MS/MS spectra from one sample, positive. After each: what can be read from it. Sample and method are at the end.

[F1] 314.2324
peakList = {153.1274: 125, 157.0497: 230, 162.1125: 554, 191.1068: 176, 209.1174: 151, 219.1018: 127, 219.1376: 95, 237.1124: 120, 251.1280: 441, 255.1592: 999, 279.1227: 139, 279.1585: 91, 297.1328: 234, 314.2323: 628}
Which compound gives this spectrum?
Tentative composition C17H32NO4+. RT 4.4 min.
Fragment ions: 153.1274: C10H17O+ (C7H15NO3 lost); 157.0497: C7H9O4+ (C10H23N lost); 162.1125: C7H16NO3+ (C10H16O lost); 255.1592: C14H23O4+ (C3H9N lost); 314.2323: C17H32NO4+ precursor

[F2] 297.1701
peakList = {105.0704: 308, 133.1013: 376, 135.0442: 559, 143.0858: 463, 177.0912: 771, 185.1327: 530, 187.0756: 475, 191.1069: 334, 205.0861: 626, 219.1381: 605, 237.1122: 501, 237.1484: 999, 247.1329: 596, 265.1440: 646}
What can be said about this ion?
C16H25O5+; most likely C16H24O5 as [M+H]+. No structure assigned. This scan alone may not settle the call. RT 4.5 min.
Fragment ions: 105.0704: C8H9+ (C8H16O5 lost); 133.1013: C10H13+ (C6H12O5 lost); 135.0442: C8H7O2+ (C8H18O3 lost); 143.0858: C11H11+ (C5H14O5 lost); 177.0912: C11H13O2+ (C5H12O3 lost); 185.1327: C14H17+ (C2H8O5 lost); 191.1069: C12H15O2+ (C4H10O3 lost); 219.1381: C14H19O2+ (C2H6O3 lost); 237.1122: C13H17O4+ (C3H8O lost); 237.1484: C14H21O3+ (C2H4O2 lost); 247.1329: C15H19O3+ (CH6O2 lost); 265.1440: C15H21O4+ (CH4O lost)
Chance of each structure for C16H24O5 [M+H]+: COC1=C(C)C2CCC(C)C3CCC4(C)OOC23C(O1)O4 13%; CC1CCC2C(C)C(=O)OC3OC4(C)CCC1C32COO4 9%; CCC1C(=O)OC2OC3(C)CCC4C(C)CCC1C24OO3 3%; other 75%

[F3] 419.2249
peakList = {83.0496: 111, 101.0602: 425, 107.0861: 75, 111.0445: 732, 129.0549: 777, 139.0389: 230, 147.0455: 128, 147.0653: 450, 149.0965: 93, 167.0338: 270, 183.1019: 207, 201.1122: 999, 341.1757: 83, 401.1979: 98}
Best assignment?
Tentatively (AA-BD)2 linear, O=C(O)CCCCC(=O)OCCCCOC(=O)CCCCC(=O)OCCCCO (C20H34O9, [M+H]+). RT 4.4 min.
Fragment ions: 83.0496: C5H7O+; 101.0602: C5H9O2+; 107.0861: C8H11+; 111.0445: C6H7O2+; 129.0549: C6H9O3+; 139.0389: C7H7O3+; 147.0455: C9H7O2+; 147.0653: C6H11O4+; 149.0965: C10H13O+; 167.0338: C8H7O4+; 183.1019: C10H15O3+; 201.1122: C10H17O4+
Chance of each structure for C20H34O9 [M+H]+: (AA-BD)2 linear, O=C(O)CCCCC(=O)OCCCCOC(=O)CCCCC(=O)OCCCCO 57%; other 43%

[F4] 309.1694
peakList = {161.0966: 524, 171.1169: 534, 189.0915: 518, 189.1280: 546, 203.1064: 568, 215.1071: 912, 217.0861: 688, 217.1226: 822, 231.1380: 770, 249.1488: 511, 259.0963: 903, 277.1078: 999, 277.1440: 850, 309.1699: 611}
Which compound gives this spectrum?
Tentative composition C17H25O5+. RT 4.8 min.
Fragment ions: 161.0966: C11H13O+ (C6H12O4 lost); 171.1169: C13H15+ (C4H10O5 lost); 189.0915: C12H13O2+ (C5H12O3 lost); 189.1280: C13H17O+ (C4H8O4 lost); 203.1064: C13H15O2+ (C4H10O3 lost); 215.1071: C14H15O2+ (C3H10O3 lost); 217.1226: C14H17O2+ (C3H8O3 lost); 231.1380: C15H19O2+ (C2H6O3 lost); 249.1488: C15H21O3+ (C2H4O2 lost); 277.1440: C16H21O4+ (CH4O lost); 309.1699: C17H25O5+ precursor

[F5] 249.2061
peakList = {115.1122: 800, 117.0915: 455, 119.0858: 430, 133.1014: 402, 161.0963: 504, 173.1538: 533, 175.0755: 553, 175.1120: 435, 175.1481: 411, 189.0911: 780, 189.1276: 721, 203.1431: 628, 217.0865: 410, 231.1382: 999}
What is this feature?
Tentative composition C13H29O4+. This scan alone may not settle the call. Much of the strong signal is not assigned to this ion. RT 4.7 min.

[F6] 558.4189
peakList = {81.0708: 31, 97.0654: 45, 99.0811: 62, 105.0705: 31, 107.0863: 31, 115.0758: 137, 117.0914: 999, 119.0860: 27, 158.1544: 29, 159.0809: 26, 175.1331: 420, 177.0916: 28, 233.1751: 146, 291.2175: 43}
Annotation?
Tentatively PPG (9), CC(O)COC(C)COC(C)COC(C)COC(C)COC(C)COC(C)COC(C)COC(C)CO (C27H56O10, [M+NH4]+). Likely class: Organooxygen compounds. RT 4.7 min.
Fragment ions: 97.0654: C6H9O+; 99.0811: C6H11O+; 115.0758: C6H11O2+; 117.0914: C6H13O2+; 175.1331: C9H19O3+; 233.1751: C12H25O4+; 291.2175: C15H31O5+
Chance of each structure for C27H56O10 [M+NH4]+: PPG (9), CC(O)COC(C)COC(C)COC(C)COC(C)COC(C)COC(C)COC(C)COC(C)CO 54%; other 46%

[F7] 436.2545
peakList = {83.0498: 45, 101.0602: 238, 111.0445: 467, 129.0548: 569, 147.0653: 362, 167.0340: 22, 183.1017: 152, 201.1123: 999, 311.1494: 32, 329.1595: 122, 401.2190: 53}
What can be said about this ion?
[M+NH4]+ of C20H34O9, probably (AA-BD)2 linear, O=C(O)CCCCC(=O)OCCCCOC(=O)CCCCC(=O)OCCCCO. Likely class: Hydroxy acids and derivatives. RT 4.4 min.
Fragment ions: 83.0498: C5H7O+; 101.0602: C5H9O2+ (*CCCCC(=O)O); 111.0445: C6H7O2+; 129.0548: C6H9O3+; 147.0653: C6H11O4+ (*OC(=O)CCCCC(=O)O); 183.1017: C10H15O3+; 201.1123: C10H17O4+; 401.2190: C20H33O8+ (H2O + NH3 lost)
Chance of each structure for C20H34O9 [M+NH4]+: (AA-BD)2 linear, O=C(O)CCCCC(=O)OCCCCOC(=O)CCCCC(=O)OCCCCO 82%; other 18%

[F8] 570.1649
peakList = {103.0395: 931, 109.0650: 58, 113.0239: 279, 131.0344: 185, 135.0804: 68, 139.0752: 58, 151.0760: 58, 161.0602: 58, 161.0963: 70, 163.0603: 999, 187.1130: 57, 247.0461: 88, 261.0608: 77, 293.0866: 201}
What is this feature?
Small ions: 113.0239 C5H5O3+, 103.0395 C4H7O3+. Ranked ion formulas (unconfirmed): C21H32NO17+, score 0.39; C19H33NNaO17+, score 0.08. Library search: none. RT 4.4 min.

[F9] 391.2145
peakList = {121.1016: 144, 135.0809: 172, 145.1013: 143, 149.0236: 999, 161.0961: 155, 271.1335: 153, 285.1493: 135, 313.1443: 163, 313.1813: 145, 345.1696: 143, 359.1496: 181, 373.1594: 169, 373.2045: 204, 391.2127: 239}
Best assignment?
Neutral losses: H2O to 373.2045. Ranked ion formulas (unconfirmed): C21H32N2O3P+, score 0.66. If right, neutral C21H31N2O3P, [M+H]+. Assuming C21H32N2O3P+: assigned ions: 145.1013 C11H13+, 121.1016 C9H13+. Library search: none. RT 4.6 min.

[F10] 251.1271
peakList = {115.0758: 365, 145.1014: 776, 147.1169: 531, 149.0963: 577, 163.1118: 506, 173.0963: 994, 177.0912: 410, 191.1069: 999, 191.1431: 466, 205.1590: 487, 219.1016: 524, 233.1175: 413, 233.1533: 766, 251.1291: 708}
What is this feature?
C14H19O4+; most likely C14H18O4 as [M+H]+. No structure assigned. RT 4.6 min.
Fragment ions: 115.0758: C6H11O2+ (C8H8O2 lost); 145.1014: C11H13+ (C3H6O4 lost); 147.1169: C11H15+ (C3H4O4 lost); 149.0963: C10H13O+ (C4H6O3 lost); 163.1118: C11H15O+ (C3H4O3 lost); 173.0963: C12H13O+ (C2H6O3 lost); 177.0912: C11H13O2+ (C3H6O2 lost); 191.1069: C12H15O2+ (C2H4O2 lost); 219.1016: C13H15O3+ (CH4O lost); 233.1175: C14H17O3+ (H2O lost); 251.1291: C14H19O4+ precursor

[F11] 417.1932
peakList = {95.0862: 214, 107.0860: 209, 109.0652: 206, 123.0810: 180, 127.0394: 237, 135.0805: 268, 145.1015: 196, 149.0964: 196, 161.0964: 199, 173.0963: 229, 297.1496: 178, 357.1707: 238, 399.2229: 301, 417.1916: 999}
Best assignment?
Ion formula C23H29O7+; adduct and structure open. RT 4.4 min.
Fragment ions: 95.0862: C7H11+; 107.0860: C8H11+; 109.0652: C7H9O+; 123.0810: C8H11O+; 127.0394: C6H7O3+; 135.0805: C9H11O+; 145.1015: C11H13+; 149.0964: C10H13O+; 161.0964: C11H13O+; 173.0963: C12H13O+; 297.1496: C19H21O3+ (C4H8O4 lost); 357.1707: C21H25O5+ (C2H4O2 lost); 417.1916: C23H29O7+ precursor

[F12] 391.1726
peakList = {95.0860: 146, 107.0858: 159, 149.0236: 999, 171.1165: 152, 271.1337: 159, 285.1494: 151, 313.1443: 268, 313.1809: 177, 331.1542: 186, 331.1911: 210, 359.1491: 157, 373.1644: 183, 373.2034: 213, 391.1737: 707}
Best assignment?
Tentative composition C19H28NaO7+. RT 4.5 min.
Fragment ions: 95.0860: C7H11+; 107.0858: C8H11+; 149.0236: C8H5O3+; 171.1165: C13H15+; 271.1337: C17H19O3+ (C2H9NaO4 lost); 285.1494: C18H21O3+ (CH7NaO4 lost); 313.1443: C19H21O4+ (H7NaO3 lost); 359.1491: C18H24NaO6+ (CH4O lost); 373.1644: C19H26NaO6+ (H2O lost); 391.1737: C19H28NaO7+ precursor

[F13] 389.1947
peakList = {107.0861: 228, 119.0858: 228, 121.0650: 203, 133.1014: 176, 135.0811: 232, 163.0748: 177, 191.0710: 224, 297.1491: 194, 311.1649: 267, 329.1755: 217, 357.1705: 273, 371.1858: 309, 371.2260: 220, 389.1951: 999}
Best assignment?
Tentative composition C22H29O6+. RT 4.8 min.
Fragment ions: 107.0861: C8H11+; 119.0858: C9H11+; 121.0650: C8H9O+; 133.1014: C10H13+; 135.0811: C9H11O+; 191.0710: C11H11O3+ (C11H18O3 lost); 297.1491: C19H21O3+ (C3H8O3 lost); 311.1649: C20H23O3+ (C2H6O3 lost); 329.1755: C20H25O4+ (C2H4O2 lost); 357.1705: C21H25O5+ (CH4O lost); 371.1858: C22H27O5+ (H2O lost); 389.1951: C22H29O6+ precursor

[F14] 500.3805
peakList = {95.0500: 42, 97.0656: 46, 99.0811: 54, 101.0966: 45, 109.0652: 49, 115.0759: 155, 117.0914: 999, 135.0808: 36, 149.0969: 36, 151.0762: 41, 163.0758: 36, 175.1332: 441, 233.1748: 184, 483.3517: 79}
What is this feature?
Tentatively PPG (8), CC(O)COC(C)COC(C)COC(C)COC(C)COC(C)COC(C)COC(C)CO (C24H50O9, [M+NH4]+). Likely class: Organooxygen compounds. RT 4.5 min.
Fragment ions: 95.0500: C6H7O+; 97.0656: C6H9O+; 99.0811: C6H11O+; 101.0966: C6H13O+; 109.0652: C7H9O+; 115.0759: C6H11O2+; 117.0914: C6H13O2+; 151.0762: C9H11O2+; 175.1332: C9H19O3+; 233.1748: C12H25O4+
Chance of each structure for C24H50O9 [M+NH4]+: PPG (8), CC(O)COC(C)COC(C)COC(C)COC(C)COC(C)COC(C)COC(C)CO 63%; OCCCOCCCOCCCOCCCOCCCOCCCOCCCOCCCO 5%; CC(O)COC(C)COC(C)COC(C)COCC(C)OCC(C)OCC(C)OCC(C)O 4%; other 28%

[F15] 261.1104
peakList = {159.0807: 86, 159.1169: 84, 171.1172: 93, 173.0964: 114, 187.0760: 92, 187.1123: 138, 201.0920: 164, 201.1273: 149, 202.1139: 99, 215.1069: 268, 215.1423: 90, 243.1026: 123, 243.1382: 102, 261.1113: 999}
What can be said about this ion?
Tentative composition C13H18NaO4+. RT 4.5 min.
Fragment ions: 159.0807: C11H11O+ (C2H7NaO3 lost); 159.1169: C12H15+ (CH3NaO4 lost); 173.0964: C12H13O+ (CH5NaO3 lost); 187.0760: C12H11O2+ (CH7NaO2 lost); 187.1123: C13H15O+ (H3NaO3 lost); 201.0920: C13H13O2+ (H5NaO2 lost); 261.1113: C13H18NaO4+ precursor

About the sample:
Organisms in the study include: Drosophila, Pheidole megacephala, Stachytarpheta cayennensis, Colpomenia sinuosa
Acquired on: Q Exactive
Latitude and longitude as deposited: 21.62 N, 158.02 W
Material: seawater dissolved organic matter
Method: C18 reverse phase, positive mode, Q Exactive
Extract: methanol (100%)
Project: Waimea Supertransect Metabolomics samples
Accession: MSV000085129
